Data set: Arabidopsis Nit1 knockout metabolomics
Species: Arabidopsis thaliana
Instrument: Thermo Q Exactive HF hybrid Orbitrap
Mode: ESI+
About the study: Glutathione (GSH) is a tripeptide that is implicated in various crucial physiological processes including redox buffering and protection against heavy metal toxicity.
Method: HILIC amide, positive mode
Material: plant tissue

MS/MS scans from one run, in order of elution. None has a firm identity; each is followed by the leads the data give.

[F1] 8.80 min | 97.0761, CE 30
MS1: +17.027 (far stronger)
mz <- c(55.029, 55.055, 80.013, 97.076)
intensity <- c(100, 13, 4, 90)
annotation <- c("C2H3N2+ (loss of C3H6)", "C4H7+ (loss of CH2N2)", NA, "C5H9N2+ (precursor)")
ID: [M+H]+ of C5H8N2; best candidate, uncertain: Pyrrolidine-1-carbonitrile, N#CN1CCCC1. (p = 0.56).
Chance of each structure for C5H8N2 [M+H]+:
- Pyrrolidine-1-carbonitrile, N#CN1CCCC1 (56%)
- 3-methylazetidine-1-carbonitrile, CC1CN(C#N)C1 (12%)
- other (32%)

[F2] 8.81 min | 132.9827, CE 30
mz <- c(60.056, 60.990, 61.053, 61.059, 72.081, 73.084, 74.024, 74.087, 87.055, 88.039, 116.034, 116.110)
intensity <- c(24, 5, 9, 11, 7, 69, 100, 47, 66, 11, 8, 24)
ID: No confident match or formula. The spectrum may be mixed.

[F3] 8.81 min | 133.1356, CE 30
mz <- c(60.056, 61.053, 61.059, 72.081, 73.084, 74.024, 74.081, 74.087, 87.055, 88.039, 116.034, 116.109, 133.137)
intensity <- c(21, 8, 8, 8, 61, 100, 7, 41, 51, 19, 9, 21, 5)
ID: Low-mass fragments fit 72.081 C4H10N+. The spectrum may be mixed.

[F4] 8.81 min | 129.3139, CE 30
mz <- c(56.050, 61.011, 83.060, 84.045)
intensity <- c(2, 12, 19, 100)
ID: Unassigned. The spectrum may be mixed.

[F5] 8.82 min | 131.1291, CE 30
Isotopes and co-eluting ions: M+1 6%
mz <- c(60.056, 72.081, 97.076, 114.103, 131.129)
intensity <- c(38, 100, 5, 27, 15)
annotation <- c(NA, "C4H10N+ (loss of CH5N3)", NA, "C5H12N3+ (loss of NH3)", "C5H15N4+ (precursor)")
ID: [M+H]+ of C5H14N4; best candidate, uncertain: Agmatine, N=C(N)NCCCCN. Class: Organonitrogen compounds. (p = 0.58).
Chance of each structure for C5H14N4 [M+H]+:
- Agmatine, N=C(N)NCCCCN (58%)
- other (42%)

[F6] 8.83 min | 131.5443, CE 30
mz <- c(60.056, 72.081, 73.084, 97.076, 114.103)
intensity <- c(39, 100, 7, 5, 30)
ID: Unknown. The spectrum may be mixed.

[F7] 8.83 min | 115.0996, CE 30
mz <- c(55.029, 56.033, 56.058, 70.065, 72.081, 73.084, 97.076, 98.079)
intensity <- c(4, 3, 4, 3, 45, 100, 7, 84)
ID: Low-mass fragments fit 72.081 C4H10N+. The spectrum may be mixed.

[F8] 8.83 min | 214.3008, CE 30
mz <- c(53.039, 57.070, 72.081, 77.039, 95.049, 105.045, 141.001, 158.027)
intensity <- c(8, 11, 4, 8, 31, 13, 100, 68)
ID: No confident match or formula. The spectrum may be mixed.
